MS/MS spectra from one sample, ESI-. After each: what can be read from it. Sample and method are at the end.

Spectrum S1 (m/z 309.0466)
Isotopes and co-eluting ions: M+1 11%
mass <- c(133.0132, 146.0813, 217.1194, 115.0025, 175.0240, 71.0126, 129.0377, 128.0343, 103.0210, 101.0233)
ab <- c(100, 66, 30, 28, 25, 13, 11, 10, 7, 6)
ann <- c("C4H5O5-", NA, NA, "C4H3O4-", "C6H7O6-", "C3H3O2-", NA, NA, NA, "C4H5O3-")
Annotation?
Best ion formula, uncertain: C10H13O11-. It comes off at 7.7 min. CE 30.

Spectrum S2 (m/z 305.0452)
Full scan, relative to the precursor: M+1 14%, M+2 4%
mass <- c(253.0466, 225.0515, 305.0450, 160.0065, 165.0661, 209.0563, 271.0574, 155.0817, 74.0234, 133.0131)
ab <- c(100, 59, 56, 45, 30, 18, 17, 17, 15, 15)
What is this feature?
Best ion formula, uncertain: C10H13N2O7S-. It comes off at 7.7 min. CE 30.

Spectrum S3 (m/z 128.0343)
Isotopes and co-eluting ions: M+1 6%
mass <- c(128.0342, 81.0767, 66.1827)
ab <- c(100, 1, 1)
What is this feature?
Best ion formula, uncertain: C5H6NO3-. A better scan would help confirm this. It comes off at 7.7 min. CE 30.

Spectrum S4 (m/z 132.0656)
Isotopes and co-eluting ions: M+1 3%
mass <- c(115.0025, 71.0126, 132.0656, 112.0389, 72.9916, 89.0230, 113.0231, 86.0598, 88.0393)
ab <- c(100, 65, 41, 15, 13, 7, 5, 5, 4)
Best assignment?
Best ion formula, uncertain: C5H10NO3-. It comes off at 7.7 min. CE 30.

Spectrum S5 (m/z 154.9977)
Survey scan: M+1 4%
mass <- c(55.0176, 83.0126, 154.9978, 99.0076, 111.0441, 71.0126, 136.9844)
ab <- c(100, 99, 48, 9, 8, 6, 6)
ann <- c("C3H3O- (C3O4 lost)", "C4H3O2- (C2O3 lost)", "C6H3O5- precursor", "C4H3O3- (C2O2 lost)", NA, "C3H3O2- (C3O3 lost)", NA)
Best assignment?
Best ion formula, uncertain: C6H3O5-. A better scan would help confirm this. It comes off at 7.7 min. CE 30.

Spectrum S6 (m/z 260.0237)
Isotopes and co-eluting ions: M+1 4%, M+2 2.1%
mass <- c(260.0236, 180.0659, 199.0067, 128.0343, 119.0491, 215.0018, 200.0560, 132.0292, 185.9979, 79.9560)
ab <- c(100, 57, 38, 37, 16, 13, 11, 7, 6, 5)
ann <- c("C9H10NO6S- precursor", "C9H10NO3- (SO3 lost)", "C8H7O4S- (CH3NO2 lost)", "C5H6NO3-", "C8H7O-", "C8H7O5S- (CH3NO lost)", "C8H10NO5- (COS lost)", "C4H6NO4-", NA, NA)
Which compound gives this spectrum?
Tentatively tyrosine O-sulfate, NC(Cc1ccc(OS(=O)(=O)O)cc1)C(=O)O (C9H11NO6S, [M-H]-). Likely class: Carboxylic acids and derivatives. It comes off at 7.8 min. CE 30.
Structure candidates for C9H11NO6S [M-H]-, most likely first: tyrosine O-sulfate, NC(Cc1ccc(OS(=O)(=O)O)cc1)C(=O)O, p=64%; not listed, p=36%

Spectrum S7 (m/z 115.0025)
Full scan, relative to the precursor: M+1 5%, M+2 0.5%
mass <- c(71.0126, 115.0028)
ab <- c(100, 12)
ann <- c("C3H3O2- (CO2 lost)", "C4H3O4- precursor")
What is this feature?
C4H3O4-; most likely C4H4O4 as [M-H]-. No structure assigned. A better scan would help confirm this. It comes off at 7.8 min. CE 30.
Structure candidates for C4H4O4 [M-H]-, most likely first: Fumaric acid, O=C(O)C=CC(=O)O, p=33%; 2-oxooxetane-3-carboxylic acid, O=C(O)C1COC1=O, p=5%; 3-hydroxy-4-oxobut-2-enoic acid, O=CC(O)=CC(=O)O, p=3%; not listed, p=59%

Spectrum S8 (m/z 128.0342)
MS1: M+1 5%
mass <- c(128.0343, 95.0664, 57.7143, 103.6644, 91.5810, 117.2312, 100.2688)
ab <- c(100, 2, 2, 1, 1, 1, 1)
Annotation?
The ion is C5H6NO3-. A better scan would help confirm this. It comes off at 7.8 min. CE 30.

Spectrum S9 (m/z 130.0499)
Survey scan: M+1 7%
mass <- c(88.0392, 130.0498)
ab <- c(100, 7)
ann <- c("C3H6NO2- (C2H2O lost)", "C5H8NO3- precursor")
Identity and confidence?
The ion is C5H8NO3-. A better scan would help confirm this. It comes off at 7.8 min. CE 30.

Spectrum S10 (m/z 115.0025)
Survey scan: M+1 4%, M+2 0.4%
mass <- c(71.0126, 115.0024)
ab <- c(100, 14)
ann <- c("C3H3O2- (CO2 lost)", "C4H3O4- precursor")
Best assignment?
C4H3O4-; most likely C4H4O4 as [M-H]-. No structure assigned. A better scan would help confirm this. It comes off at 7.8 min. CE 30.
Structure candidates for C4H4O4 [M-H]-, most likely first: Fumaric acid, O=C(O)C=CC(=O)O, p=33%; 3-hydroxy-4-oxobut-2-enoic acid, O=CC(O)=CC(=O)O, p=3%; 2-methyl-3-oxooxirane-2-carboxylic acid, CC1(C(=O)O)OC1=O, p=3%; not listed, p=61%

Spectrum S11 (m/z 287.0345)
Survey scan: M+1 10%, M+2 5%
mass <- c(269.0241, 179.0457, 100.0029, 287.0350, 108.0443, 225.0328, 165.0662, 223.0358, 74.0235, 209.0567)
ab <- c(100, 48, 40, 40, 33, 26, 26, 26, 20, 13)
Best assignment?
Likely metal adduct ion. It comes off at 7.8 min. CE 30.

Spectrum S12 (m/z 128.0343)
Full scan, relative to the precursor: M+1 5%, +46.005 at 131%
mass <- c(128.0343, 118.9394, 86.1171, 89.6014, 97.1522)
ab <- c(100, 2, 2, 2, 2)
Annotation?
Best ion formula, uncertain: C5H6NO3-. A better scan would help confirm this. It comes off at 7.9 min. CE 30.

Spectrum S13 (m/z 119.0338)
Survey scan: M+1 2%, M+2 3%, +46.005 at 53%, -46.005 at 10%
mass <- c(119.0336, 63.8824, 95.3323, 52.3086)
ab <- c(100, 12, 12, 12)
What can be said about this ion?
The ion is C4H7O4-. A better scan would help confirm this. It comes off at 7.9 min. CE 30.

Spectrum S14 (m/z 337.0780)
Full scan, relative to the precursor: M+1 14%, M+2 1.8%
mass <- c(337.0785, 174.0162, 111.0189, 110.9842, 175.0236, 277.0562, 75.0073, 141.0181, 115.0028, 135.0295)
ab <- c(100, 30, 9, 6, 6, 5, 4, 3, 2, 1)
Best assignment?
Losses from the precursor: C2H4O2 to 277.0562, C6H10O5 to 175.0236. Fragments with one fitting formula: 115.0028 C4H3O4-, 75.0073 C2H3O3-. Tentative formulas, best first: C11H18N2O8P- (91% of fragment height). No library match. It comes off at 7.9 min. CE 30.

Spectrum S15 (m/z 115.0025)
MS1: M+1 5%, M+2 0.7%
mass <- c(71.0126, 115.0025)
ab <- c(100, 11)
ann <- c("C3H3O2- (CO2 lost)", "C4H3O4- precursor")
Which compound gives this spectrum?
C4H3O4-; most likely C4H4O4 as [M-H]-. No structure assigned. A better scan would help confirm this. It comes off at 7.9 min. CE 30.
Structure candidates for C4H4O4 [M-H]-, most likely first: Fumaric acid, O=C(O)C=CC(=O)O, p=32%; 2-oxooxetane-3-carboxylic acid, O=C(O)C1COC1=O, p=5%; 3-hydroxy-4-oxobut-2-enoic acid, O=CC(O)=CC(=O)O, p=3%; not listed, p=60%

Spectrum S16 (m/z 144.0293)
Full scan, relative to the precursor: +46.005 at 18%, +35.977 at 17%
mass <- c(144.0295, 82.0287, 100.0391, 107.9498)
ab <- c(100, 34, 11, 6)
ann <- c("C5H6NO4- precursor", "C4H4NO- (CH2O3 lost)", "C4H6NO2- (CO2 lost)", NA)
What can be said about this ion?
C5H6NO4-; most likely C5H7NO4 as [M-H]-. No structure assigned. It comes off at 8.0 min. CE 30.
Structure candidates for C5H7NO4 [M-H]-, most likely first: alpha-Ketoglutaramate, NC(=O)CCC(=O)C(=O)O, p=12%; not listed, p=88%

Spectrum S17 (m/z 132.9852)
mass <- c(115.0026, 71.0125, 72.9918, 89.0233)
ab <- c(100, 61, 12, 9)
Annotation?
No confident formula. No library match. The spectrum may be mixed. It comes off at 8.0 min. CE 30.

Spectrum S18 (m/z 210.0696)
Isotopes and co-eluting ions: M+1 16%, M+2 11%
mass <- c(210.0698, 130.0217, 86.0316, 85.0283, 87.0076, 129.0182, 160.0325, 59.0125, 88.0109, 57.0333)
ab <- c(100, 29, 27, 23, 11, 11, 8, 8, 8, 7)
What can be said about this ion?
The ion is C7H13O7-. What was isolated is the M+1 isotope of that ion. It comes off at 8.0 min. CE 30.

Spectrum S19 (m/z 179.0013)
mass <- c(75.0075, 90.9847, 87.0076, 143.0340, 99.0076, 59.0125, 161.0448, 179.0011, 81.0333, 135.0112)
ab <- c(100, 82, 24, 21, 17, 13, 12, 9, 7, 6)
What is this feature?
Tentative formulas, best first: C5H7O5S- (85% of fragment height). The first would be C5H8O5S as [M-H]-. Under C5H7O5S-: peaks explained: 135.0112 C4H7O3S-, 99.0076 C4H3O3-, 90.9847 C2H3O2S-, 87.0076 C3H3O3-, 81.0333 C5H5O-, 75.0075 C2H3O3-, 59.0125 C2H3O2-. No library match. The spectrum may be mixed. It comes off at 8.0 min. CE 30.

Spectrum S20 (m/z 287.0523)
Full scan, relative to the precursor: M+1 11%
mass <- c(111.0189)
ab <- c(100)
ann <- c("C4H3N2O2-")
What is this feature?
Best ion formula, uncertain: C10H11N2O8-. It comes off at 8.0 min. CE 30.

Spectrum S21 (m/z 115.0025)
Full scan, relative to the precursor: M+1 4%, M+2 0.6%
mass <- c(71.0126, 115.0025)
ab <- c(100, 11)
ann <- c("C3H3O2- (CO2 lost)", "C4H3O4- precursor")
Best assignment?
C4H3O4-; most likely C4H4O4 as [M-H]-. No structure assigned. A better scan would help confirm this. It comes off at 8.0 min. CE 30.
Structure candidates for C4H4O4 [M-H]-, most likely first: Fumaric acid, O=C(O)C=CC(=O)O, p=33%; 2-oxooxetane-3-carboxylic acid, O=C(O)C1COC1=O, p=5%; 3-hydroxy-4-oxobut-2-enoic acid, O=CC(O)=CC(=O)O, p=3%; not listed, p=59%

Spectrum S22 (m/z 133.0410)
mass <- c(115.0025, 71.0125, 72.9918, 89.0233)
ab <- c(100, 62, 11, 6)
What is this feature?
No confident formula. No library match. The spectrum may be mixed. It comes off at 8.0 min. CE 30.

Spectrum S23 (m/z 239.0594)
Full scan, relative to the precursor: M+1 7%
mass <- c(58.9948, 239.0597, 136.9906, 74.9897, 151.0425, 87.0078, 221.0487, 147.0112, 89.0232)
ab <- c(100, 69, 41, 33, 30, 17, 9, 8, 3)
ann <- c("C2H3S-", "C8H15O6S- precursor", "C3H5O4S-", "C2H3OS-", "C5H11O3S- (C3H4O3 lost)", "C3H3O3-", "C8H13O5S- (H2O lost)", "C5H7O3S- (C3H8O3 lost)", NA)
Which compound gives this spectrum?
Best ion formula, uncertain: C8H15O6S-. It comes off at 8.0 min. CE 30.

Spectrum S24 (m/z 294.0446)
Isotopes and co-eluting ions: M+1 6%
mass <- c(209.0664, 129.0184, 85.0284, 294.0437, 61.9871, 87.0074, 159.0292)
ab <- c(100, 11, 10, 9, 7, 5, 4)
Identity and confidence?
Tentative formulas, best first: C13H12NO5S- (100% of fragment height). The first would be C13H13NO5S as [M-H]-. Under C13H12NO5S-: fragment formulas: 159.0292 C6H7O5-, 129.0184 C5H5O4-, 87.0074 C3H3O3-, 85.0284 C4H5O2-. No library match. It comes off at 8.0 min. CE 30.

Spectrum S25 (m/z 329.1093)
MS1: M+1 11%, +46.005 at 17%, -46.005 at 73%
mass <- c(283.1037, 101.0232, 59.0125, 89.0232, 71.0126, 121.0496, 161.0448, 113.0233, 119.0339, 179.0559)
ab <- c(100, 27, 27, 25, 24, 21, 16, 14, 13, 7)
ann <- c(NA, "C4H5O3-", "C2H3O2-", "C3H5O3-", "C3H3O2-", "C4H9O4-", "C6H9O5-", "C5H5O3-", "C4H7O4-", "C6H11O6-")
Identity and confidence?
The ion is C11H21O11-. It comes off at 8.0 min. CE 30.

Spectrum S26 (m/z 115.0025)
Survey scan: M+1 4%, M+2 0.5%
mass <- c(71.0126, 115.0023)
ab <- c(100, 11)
ann <- c("C3H3O2- (CO2 lost)", "C4H3O4- precursor")
What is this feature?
C4H3O4-; most likely C4H4O4 as [M-H]-. No structure assigned. A better scan would help confirm this. It comes off at 8.0 min. CE 30.
Structure candidates for C4H4O4 [M-H]-, most likely first: Fumaric acid, O=C(O)C=CC(=O)O, p=31%; 3-hydroxy-4-oxobut-2-enoic acid, O=CC(O)=CC(=O)O, p=3%; 2-methyl-3-oxooxirane-2-carboxylic acid, CC1(C(=O)O)OC1=O, p=3%; not listed, p=63%

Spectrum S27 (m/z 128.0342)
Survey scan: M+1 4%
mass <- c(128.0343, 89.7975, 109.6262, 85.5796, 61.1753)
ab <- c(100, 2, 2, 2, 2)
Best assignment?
Best ion formula, uncertain: C5H6NO3-. A better scan would help confirm this. It comes off at 8.1 min. CE 30.

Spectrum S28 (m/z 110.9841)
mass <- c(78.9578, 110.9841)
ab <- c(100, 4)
ann <- c("O3P- (CH4O lost)", "CH4O4P- precursor")
Annotation?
Tentatively Methyl dihydrogen phosphate, COP(=O)(O)O (CH5O4P, [M-H]-). A better scan would help confirm this. It comes off at 8.1 min. CE 30.
Structure candidates for CH5O4P [M-H]-, most likely first: Methyl dihydrogen phosphate, COP(=O)(O)O, p=69%; not listed, p=31%

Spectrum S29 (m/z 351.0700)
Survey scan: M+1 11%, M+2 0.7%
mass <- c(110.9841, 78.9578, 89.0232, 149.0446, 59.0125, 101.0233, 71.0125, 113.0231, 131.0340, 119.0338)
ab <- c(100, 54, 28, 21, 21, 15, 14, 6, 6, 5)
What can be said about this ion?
Tentative formulas, best first: C9H20O12P- (97% of fragment height); C10H16N4O8P- (100% of fragment height). The first would be C9H21O12P as [M-H]-. Under C9H20O12P-: fragment formulas: 149.0446 C5H9O5-, 131.0340 C5H7O4-, 119.0338 C4H7O4-, 113.0231 C5H5O3-, 110.9841 CH4O4P-, 101.0233 C4H5O3-, 89.0232 C3H5O3-, 78.9578 O3P-, 71.0125 C3H3O2-, 59.0125 C2H3O2-. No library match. It comes off at 8.1 min. CE 30.

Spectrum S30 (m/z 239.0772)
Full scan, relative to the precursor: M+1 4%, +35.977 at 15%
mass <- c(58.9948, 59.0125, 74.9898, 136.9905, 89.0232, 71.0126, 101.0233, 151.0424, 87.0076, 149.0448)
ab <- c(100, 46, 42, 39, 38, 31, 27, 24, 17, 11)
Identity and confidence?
C8H15O8-; most likely C8H16O8 as [M-H]-. No structure assigned. It comes off at 8.1 min. CE 30.

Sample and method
Sample origin: Arabidopsis thaliana
Acquired on: Thermo Q Exactive HF hybrid Orbitrap
Preparation in this study: Lyophilized tissue extracted with methanol/MTBE/water; lipids on CSH C18 positive mode, polar metabolites on BEH amide HILIC in positive and negative mode, Thermo Q Exactive HF.
Method: HILIC amide, negative mode
Material: plant tissue
Project: Arabidopsis Nit1 knockout metabolomics
